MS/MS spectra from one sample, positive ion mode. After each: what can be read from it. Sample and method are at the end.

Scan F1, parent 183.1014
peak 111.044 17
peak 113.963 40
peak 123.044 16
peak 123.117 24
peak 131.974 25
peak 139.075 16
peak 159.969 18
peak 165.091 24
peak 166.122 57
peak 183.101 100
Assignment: Ion C10H15O3+, likely [M+H]+ of C10H14O3; structure open. It comes off at 3.3 min.
Assigned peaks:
  111.044 C6H7O2+ (loss of C4H8O)
  123.044 C7H7O2+ (loss of C3H8O)
  139.075 C8H11O2+ (loss of C2H4O)
  165.091 C10H13O2+ (loss of H2O)
  183.101 precursor

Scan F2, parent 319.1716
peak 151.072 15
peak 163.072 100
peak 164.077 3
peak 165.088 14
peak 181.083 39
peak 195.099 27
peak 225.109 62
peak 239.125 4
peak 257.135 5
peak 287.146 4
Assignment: Tentatively COCN(CO)c1nc(NCO)nc(N(COC)COC)n1 or a related isomer (C11H22N6O5, [M+H]+). It comes off at 3.3 min.
Assigned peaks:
  163.072 C6H7N6+
  165.088 C6H9N6+
  225.109 C8H13N6O2+ (loss of C3H10O3)
  257.135 C9H17N6O3+ (loss of C2H6O2)
Chance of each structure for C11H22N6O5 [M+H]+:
  COCN(CO)c1nc(NCO)nc(N(COC)COC)n1 (0.30)
  COCNc1nc(N(CO)COC)nc(N(CO)COC)n1 (0.24)
  other (0.46)

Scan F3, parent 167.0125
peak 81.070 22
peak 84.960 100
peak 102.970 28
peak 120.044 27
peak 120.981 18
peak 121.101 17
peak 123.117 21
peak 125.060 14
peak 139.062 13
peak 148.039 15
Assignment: Reads as calcium adduct ion (CaC5H7N2O2+). A better scan would help confirm this. It comes off at 3.0 min.

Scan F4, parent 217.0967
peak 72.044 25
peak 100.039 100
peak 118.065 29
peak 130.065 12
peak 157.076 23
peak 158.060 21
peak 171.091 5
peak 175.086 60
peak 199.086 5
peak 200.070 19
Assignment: Tentatively N-Acetyl-beta-oxotryptamine, CC(=O)NCC(=O)c1c[nH]c2ccccc12 (C12H12N2O2, [M+H]+). Class: Indoles and derivatives. It comes off at 3.0 min.
Assigned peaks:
  72.044 C3H6NO+
  100.039 C4H6NO2+
  118.065 C8H8N+ (loss of C4H5NO2)
  130.065 C9H8N+ (loss of C3H5NO2)
  157.076 C10H9N2+ (loss of C2H4O2)
  158.060 C10H8NO+ (loss of C2H5NO)
  171.091 C11H11N2+ (loss of CH2O2)
  175.086 C10H11N2O+ (loss of C2H2O)
  199.086 C12H11N2O+ (loss of H2O)
  200.070 C12H10NO2+ (loss of NH3)
Chance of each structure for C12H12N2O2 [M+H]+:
  N-Acetyl-beta-oxotryptamine, CC(=O)NCC(=O)c1c[nH]c2ccccc12 (0.70)
  N-[(1S)-1-(1H-indol-3-yl)-2-oxoethyl]acetamide, CC(=O)NC(C=O)c1c[nH]c2ccccc12 (0.04)
  other (0.26)

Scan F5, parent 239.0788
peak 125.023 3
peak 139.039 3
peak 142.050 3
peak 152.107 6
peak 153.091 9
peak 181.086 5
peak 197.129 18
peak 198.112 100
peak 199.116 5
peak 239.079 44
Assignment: Best ion formula, uncertain: C12H12N2NaO2+. Another ion of the same compound would help confirm this. Much of the strong signal is not assigned to this ion. It comes off at 3.0 min.

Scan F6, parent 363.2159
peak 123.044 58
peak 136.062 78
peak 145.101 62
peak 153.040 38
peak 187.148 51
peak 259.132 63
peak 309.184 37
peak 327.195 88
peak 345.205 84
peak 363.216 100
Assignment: Mass differences fit H2O to 345.205, 2 H2O to 327.195, 3 H2O to 309.184. By mass alone: 145.101 C11H13+, 136.062 C5H6N5+, 123.044 C7H7O2+. It comes off at 3.2 min.

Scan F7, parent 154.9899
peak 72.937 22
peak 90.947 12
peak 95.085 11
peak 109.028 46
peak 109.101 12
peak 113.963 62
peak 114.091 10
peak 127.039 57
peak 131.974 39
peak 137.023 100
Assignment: Reads as iron adduct ion (FeC4H7N2O+). A better scan would help confirm this. It comes off at 3.3 min.

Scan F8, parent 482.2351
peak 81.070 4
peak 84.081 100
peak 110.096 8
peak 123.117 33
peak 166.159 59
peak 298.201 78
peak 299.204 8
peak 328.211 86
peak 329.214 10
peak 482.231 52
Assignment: Candidate ion formulas, none certain: C22H37NNaO9+ (score 0.21, explains 84%). By mass alone: 166.159 C11H20N+, 123.117 C9H15+, 110.096 C7H12N+, 84.081 C5H10N+. It comes off at 3.0 min.

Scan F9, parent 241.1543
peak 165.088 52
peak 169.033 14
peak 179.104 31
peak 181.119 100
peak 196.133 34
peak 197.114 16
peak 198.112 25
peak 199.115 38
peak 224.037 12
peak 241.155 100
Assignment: Best ion formula, uncertain: C12H21N2O3+. Much of the strong signal is not assigned to this ion. It comes off at 3.1 min.

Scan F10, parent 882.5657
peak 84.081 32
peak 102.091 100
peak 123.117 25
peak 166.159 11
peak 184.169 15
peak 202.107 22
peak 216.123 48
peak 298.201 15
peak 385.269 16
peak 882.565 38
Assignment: By mass alone: 166.159 C11H20N+, 123.117 C9H15+, 102.091 C5H12NO+, 84.081 C5H10N+. It comes off at 3.1 min.

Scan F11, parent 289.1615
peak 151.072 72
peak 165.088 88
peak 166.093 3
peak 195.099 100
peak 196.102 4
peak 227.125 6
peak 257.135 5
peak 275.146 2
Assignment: Tentatively COCN(CO)c1nc(N)nc(N(COC)COC)n1 (C10H20N6O4, [M+H]+). Class: Organooxygen compounds. It comes off at 3.0 min.
Assigned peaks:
  195.099 C7H11N6O+ (loss of C3H10O3)
  227.125 C8H15N6O2+ (loss of C2H6O2)
  257.135 C9H17N6O3+ (loss of CH4O)
Chance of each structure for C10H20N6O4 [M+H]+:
  COCN(CO)c1nc(N)nc(N(COC)COC)n1 (0.50)
  COCNc1nc(NCOC)nc(N(CO)COC)n1 (0.13)
  other (0.37)

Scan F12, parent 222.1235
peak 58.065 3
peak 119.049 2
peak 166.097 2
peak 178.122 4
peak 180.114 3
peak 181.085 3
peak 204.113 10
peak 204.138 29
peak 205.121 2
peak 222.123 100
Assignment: Best ion formula, uncertain: C11H16N3O2+. Another ion of the same compound would help confirm this. It comes off at 3.0 min.

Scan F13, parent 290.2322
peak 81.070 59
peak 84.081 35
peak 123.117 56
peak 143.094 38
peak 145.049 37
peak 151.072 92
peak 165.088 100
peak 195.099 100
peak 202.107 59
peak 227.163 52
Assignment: Best ion formula, uncertain: C15H32NO4+. A better scan would help confirm this. It comes off at 3.3 min.
Assigned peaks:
  81.070 C6H9+
  84.081 C5H10N+
  123.117 C9H15+
  145.049 C6H9O4+
  227.163 C13H23O3+ (loss of C2H9NO)

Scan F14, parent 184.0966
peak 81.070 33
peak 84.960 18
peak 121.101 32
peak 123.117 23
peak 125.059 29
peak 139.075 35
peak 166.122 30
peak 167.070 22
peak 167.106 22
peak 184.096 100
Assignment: Ion C9H14NO3+, likely [M+H]+ of C9H13NO3; structure open. It comes off at 3.3 min.
Assigned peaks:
  81.070 C6H9+
  125.059 C7H9O2+ (loss of C2H5NO)
  139.075 C8H11O2+ (loss of CH3NO)
  167.070 C9H11O3+ (loss of NH3)
  184.096 precursor
Chance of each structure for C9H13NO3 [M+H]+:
  3-Aipta, CC(=O)C1=C(O)C(C(C)C)NC1=O (0.19)
  other (0.81)

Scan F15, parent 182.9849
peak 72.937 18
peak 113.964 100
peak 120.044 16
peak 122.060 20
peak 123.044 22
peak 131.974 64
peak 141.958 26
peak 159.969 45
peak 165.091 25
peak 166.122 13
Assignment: Reads as iron adduct ion (FeC5H7N2O2+). A better scan would help confirm this. It comes off at 3.1 min.

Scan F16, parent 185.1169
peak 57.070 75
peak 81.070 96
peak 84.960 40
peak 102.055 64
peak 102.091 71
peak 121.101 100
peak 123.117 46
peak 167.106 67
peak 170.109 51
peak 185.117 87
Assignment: Ion C10H17O3+, likely [M+H]+ of C10H16O3; structure open. It comes off at 3.2 min.
Assigned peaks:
  57.070 C4H9+
  81.070 C6H9+
  123.117 C9H15+ (loss of CH2O3)
  167.106 C10H15O2+ (loss of H2O)
  185.117 precursor

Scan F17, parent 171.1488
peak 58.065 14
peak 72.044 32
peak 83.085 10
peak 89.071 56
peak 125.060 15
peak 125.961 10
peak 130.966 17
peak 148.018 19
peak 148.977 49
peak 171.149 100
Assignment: Ion C9H19N2O+, likely [M+H]+ of C9H18N2O; structure open. It comes off at 3.0 min.

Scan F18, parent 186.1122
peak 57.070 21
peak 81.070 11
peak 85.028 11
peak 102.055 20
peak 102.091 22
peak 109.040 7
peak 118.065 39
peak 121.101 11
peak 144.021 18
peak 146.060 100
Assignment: Best ion formula, uncertain: C9H16NO3+. It comes off at 3.1 min.

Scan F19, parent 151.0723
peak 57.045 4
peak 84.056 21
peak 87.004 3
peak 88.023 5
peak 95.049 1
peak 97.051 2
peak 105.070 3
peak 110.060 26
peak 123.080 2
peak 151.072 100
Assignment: By mass alone: 110.060 C6H8NO+, 97.051 C3H5N4+, 95.049 C6H7O+, 84.056 C3H6N3+, 57.045 C2H5N2+. It comes off at 3.0 min.

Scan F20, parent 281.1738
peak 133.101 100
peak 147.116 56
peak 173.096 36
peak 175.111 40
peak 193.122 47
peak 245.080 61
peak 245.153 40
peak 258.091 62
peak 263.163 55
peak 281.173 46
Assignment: Ion C16H25O4+, likely [M+H]+ of C16H24O4; structure open. It comes off at 3.3 min.
Assigned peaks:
  147.116 C11H15+
  175.111 C12H15O+
  193.122 C12H17O2+ (loss of C4H8O2)
  245.153 C16H21O2+ (loss of 2 H2O)
  263.163 C16H23O3+ (loss of H2O)
  281.173 precursor
Chance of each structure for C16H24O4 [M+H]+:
  CC1CCCC=CC2CC(O)CC2C(O)C=CC(=O)O1 (0.12)
  other (0.88)

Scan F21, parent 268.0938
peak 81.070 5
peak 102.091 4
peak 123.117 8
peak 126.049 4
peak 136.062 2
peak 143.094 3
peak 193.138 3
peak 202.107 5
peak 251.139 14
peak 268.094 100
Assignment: By mass alone: 136.062 C5H6N5+, 102.091 C5H12NO+, 81.070 C6H9+. It comes off at 3.1 min.

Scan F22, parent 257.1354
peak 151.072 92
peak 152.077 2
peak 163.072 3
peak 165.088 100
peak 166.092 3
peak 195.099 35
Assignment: Best ion formula, uncertain: C9H17N6O3+. It comes off at 3.0 min.
Assigned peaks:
  165.088 C6H9N6+ (loss of C3H8O3)
  195.099 C7H11N6O+ (loss of C2H6O2)
Chance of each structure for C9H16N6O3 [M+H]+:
  COCNc1nc(NCC=O)nc(NCOC)n1 (0.11)
  N-[4,6-bis(methoxymethylamino)-1,3,5-triazin-2-yl]acetamide, COCNc1nc(NCOC)nc(NC(C)=O)n1 (0.05)
  other (0.84)

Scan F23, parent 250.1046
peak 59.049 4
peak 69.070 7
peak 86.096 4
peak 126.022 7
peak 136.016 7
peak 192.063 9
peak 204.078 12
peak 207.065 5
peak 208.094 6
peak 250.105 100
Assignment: Best ion formula, uncertain: C11H17NNaO4+. A better scan would help confirm this. It comes off at 3.1 min.
Assigned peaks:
  59.049 C3H7O+
  69.070 C5H9+
  86.096 C5H12N+
  192.063 C8H11NNaO3+ (loss of C3H6O)
  208.094 C9H15NNaO3+ (loss of C2H2O)
  250.105 precursor

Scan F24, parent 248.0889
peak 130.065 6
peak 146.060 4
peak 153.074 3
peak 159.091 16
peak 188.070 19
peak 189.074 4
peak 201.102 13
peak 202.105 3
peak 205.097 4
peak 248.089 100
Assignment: Best ion formula, uncertain: C11H15NNaO4+. A better scan would help confirm this. It comes off at 3.1 min.

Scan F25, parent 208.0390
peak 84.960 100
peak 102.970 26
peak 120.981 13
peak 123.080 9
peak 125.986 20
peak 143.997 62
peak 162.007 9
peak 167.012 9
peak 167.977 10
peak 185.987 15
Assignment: Reads as calcium adduct ion (CaC7H10N3O2+). It comes off at 3.3 min.

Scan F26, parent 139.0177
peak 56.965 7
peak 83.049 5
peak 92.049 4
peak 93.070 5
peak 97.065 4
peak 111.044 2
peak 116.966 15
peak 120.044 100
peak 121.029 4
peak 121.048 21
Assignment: Unassigned. It comes off at 3.3 min.

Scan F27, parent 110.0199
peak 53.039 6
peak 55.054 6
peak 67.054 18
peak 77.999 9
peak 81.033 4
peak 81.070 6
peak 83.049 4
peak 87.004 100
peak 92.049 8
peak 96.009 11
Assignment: Unknown. It comes off at 3.3 min.

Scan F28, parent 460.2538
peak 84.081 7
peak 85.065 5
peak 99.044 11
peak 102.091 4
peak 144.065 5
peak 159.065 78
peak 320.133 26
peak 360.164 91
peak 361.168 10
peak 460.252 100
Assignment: Ion C22H38NO9+, likely [M+H]+ of C22H37NO9; structure open. It comes off at 3.1 min.
Assigned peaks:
  84.081 C5H10N+
  85.065 C5H9O+
  99.044 C5H7O2+
  102.091 C5H12NO+
  144.065 C6H10NO3+
  159.065 C7H11O4+
  320.133 C13H22NO8+
  360.164 C16H26NO8+
  460.252 precursor
Chance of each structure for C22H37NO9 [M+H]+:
  COC(=O)CCC(=O)OCCOC(=O)CCC(=O)OCCN1C(C)(C)CC(O)CC1(C)C (in silico) (0.18)
  other (0.82)

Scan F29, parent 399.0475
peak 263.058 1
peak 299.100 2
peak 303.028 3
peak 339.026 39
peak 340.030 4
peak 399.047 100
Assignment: Ion C15H18Cl2N2NaO5+, likely [M+Na]+ of C15H18Cl2N2O5; structure open. Another ion of the same compound would help confirm this. It comes off at 3.3 min.
Assigned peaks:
  303.028 C12H13Cl2N2O3+ (loss of C3H5NaO2)
  339.026 C13H14Cl2N2NaO3+ (loss of C2H4O2)
  399.047 precursor

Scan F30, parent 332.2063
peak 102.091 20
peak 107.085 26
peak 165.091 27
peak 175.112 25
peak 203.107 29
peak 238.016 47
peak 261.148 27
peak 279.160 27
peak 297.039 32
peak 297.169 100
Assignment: Best ion formula, uncertain: C16H30NO6+. It comes off at 3.2 min.
Assigned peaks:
  102.091 C5H12NO+
  107.085 C8H11+
  165.091 C10H13O2+
  175.112 C12H15O+
  203.107 C13H15O2+
  261.148 C16H21O3+ (loss of H9NO3)
  297.169 C16H25O5+ (loss of H2O + NH3)

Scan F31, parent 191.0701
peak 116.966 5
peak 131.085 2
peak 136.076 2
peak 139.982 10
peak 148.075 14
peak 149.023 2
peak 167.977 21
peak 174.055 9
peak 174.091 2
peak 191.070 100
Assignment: Best ion formula, uncertain: C11H11O3+. A better scan would help confirm this. It comes off at 3.0 min.

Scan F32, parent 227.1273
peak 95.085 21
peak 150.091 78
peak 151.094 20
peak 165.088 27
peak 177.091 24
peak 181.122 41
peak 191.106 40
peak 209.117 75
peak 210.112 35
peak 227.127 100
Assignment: Ion C12H19O4+, likely [M+H]+ of C12H18O4; structure open. It comes off at 3.1 min.
Assigned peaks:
  95.085 C7H11+
  177.091 C11H13O2+ (loss of CH6O2)
  181.122 C11H17O2+ (loss of CH2O2)
  191.106 C12H15O2+ (loss of 2 H2O)
  209.117 C12H17O3+ (loss of H2O)
  227.127 precursor

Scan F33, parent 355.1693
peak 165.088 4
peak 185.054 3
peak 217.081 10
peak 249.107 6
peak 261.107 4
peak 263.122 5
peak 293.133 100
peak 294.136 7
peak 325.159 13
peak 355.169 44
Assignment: Best ion formula, uncertain: C12H24N6NaO5+. It comes off at 3.3 min.
Assigned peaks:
  249.107 C8H14N6NaO2+
  263.122 C9H16N6NaO2+ (loss of C3H8O3)
  293.133 C10H18N6NaO3+ (loss of C2H6O2)
  325.159 C11H22N6NaO4+ (loss of CH2O)
  355.169 precursor
Chance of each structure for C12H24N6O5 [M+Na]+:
  COCN(COC)c1nc(NCO)nc(N(COC)COC)n1 (0.20)
  COCNc1nc(N(CO)COC)nc(N(COC)COC)n1 (0.15)
  other (0.65)

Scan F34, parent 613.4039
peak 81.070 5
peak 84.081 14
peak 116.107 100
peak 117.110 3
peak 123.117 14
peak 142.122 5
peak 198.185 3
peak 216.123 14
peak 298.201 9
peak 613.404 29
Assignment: Best ion formula, uncertain: C32H57N2O9+. It comes off at 3.1 min.
Assigned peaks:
  81.070 C6H9+
  84.081 C5H10N+
  116.107 C6H14NO+
  123.117 C9H15+
  142.122 C8H16NO+
  216.123 C10H18NO4+
  298.201 C16H28NO4+
  613.404 precursor

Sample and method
Organism or sample type: Alternaria
Acquired on: Q Exactive
Material: fungal culture extract
Time: 3 weeks
Method: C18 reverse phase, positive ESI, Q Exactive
Extract: ethyl acetate
Study: Chemical and Genetic Fungal Diversity
MassIVE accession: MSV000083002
